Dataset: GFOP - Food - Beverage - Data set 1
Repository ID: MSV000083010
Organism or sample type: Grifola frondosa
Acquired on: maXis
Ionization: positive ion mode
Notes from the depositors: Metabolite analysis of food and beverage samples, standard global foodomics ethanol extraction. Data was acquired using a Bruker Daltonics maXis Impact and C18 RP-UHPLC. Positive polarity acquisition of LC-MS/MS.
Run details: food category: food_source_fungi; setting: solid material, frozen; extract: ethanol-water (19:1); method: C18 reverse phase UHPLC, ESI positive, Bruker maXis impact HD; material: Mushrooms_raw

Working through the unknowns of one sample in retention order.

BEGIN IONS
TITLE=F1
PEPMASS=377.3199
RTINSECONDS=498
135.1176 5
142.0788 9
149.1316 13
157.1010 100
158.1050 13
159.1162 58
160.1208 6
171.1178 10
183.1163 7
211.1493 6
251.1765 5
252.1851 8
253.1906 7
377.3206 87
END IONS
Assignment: Tentative composition C28H41+.
Peaks: 135.1176: C10H15+ | 149.1316: C11H17+ | 157.1010: C12H13+ | 159.1162: C12H15+ | 171.1178: C13H15+ | 183.1163: C14H15+ loss of C14H26 | 211.1493: C16H19+ loss of C12H22 | 377.3206: precursor

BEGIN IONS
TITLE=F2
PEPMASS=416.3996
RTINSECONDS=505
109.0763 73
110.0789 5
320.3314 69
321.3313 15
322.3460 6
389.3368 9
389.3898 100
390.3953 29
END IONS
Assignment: Neutral losses: HCN to 389.3898. Tentative formulas, best first: C27H50N3+ 0.70. If C27H50N3+: peaks explained: 389.3898 C26H49N2+, 322.3460 C22H44N+, 320.3314 C22H42N+, 109.0763 C6H9N2+. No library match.

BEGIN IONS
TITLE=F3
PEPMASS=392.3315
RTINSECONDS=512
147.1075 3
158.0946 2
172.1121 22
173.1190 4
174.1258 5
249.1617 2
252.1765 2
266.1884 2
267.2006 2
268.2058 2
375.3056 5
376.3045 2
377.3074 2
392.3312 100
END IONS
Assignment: Neutral losses: NH3 to 375.3056. Tentative formulas, best first: C28H42N+ 0.72. If C28H42N+: peaks explained: 375.3056 C28H39+, 268.2058 C19H26N+, 172.1121 C12H14N+. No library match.

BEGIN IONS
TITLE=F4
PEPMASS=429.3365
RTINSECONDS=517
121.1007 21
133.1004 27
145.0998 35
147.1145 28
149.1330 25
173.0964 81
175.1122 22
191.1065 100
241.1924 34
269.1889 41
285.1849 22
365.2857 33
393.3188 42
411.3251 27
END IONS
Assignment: Ion C28H45O3+, likely [M+H]+ of C28H44O3; structure open.
Peaks: 121.1007: C9H13+ | 133.1004: C10H13+ | 149.1330: C11H17+ | 173.0964: C12H13O+ | 175.1122: C12H15O+ | 191.1065: C12H15O2+ | 269.1889: C19H25O+ loss of C9H20O2 | 285.1849: C19H25O2+ loss of C9H20O | 365.2857: C26H37O+ loss of C2H8O2 | 411.3251: C28H43O2+ loss of H2O
Structure candidates for C28H44O3 [M+H]+, most likely first: Ergosterol peroxide, CC(C)C(C)C=CC(C)C1CCC2C1(C)CCC1C23C=CC2(CC(O)CCC12C)OO3: 24% | 3beta,5alpha-dihydroxyergosta-7,22-dien-6-one, CC(C)C(C)C=CC(C)C1CCC2C3=CC(=O)C4(O)CC(O)CCC4(C)C3CCC21C: 22% | Ananstrep C, CC(C)C(C)C=CC(C)C1CCC2C3=C(CCC21C)C1(C)CCC(O)CC12OC2C3O: 7% | something else: 47%

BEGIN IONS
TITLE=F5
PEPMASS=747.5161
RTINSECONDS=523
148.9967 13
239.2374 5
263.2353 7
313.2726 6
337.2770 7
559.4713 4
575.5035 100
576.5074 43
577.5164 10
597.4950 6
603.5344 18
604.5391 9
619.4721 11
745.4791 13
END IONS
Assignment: Ion C40H76O10P+, likely [M+H]+ of C40H75O10P; structure open. Likely class: Glycerophospholipids. This scan alone may not settle the call.
Peaks: 239.2374: C16H31O+ | 263.2353: C18H31O+ | 313.2726: C19H37O3+ | 559.4713: C36H63O4+ loss of C4H13O6P | 575.5035: C37H67O4+ loss of C3H9O6P | 577.5164: C37H69O4+ loss of C3H7O6P | 603.5344: C39H71O4+ loss of CH5O6P | 619.4721: C34H68O7P+ loss of C6H8O3

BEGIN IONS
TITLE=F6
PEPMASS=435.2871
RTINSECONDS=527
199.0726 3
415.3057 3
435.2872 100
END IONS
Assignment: Composition C27H40NaO3+; not identified further. This ion alone may not settle the call.
Peaks: 199.0726: C11H12NaO2+ | 435.2872: precursor

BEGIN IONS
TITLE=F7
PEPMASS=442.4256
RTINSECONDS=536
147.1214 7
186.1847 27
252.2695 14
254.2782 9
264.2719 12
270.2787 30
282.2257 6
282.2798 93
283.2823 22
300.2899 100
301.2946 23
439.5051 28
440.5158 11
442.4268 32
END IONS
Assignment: Tentative formulas, best first: C27H56NO3+ 0.92. If right, neutral C27H55NO3, [M+H]+. If C27H56NO3+: assigned ions: 300.2899 C18H38NO2+, 282.2798 C18H36NO+, 270.2787 C17H36NO+, 252.2695 C17H34N+, 186.1847 C11H24NO+. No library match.

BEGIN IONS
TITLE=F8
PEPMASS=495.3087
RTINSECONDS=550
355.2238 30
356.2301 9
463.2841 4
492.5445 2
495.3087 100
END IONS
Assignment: Ion C29H44NaO5+, likely [M+Na]+ of C29H44O5; structure open. Likely class: Steroids and steroid derivatives.
Peaks: 355.2238: C21H32NaO3+ loss of C8H12O2 | 463.2841: C28H40NaO4+ loss of CH4O | 495.3087: precursor
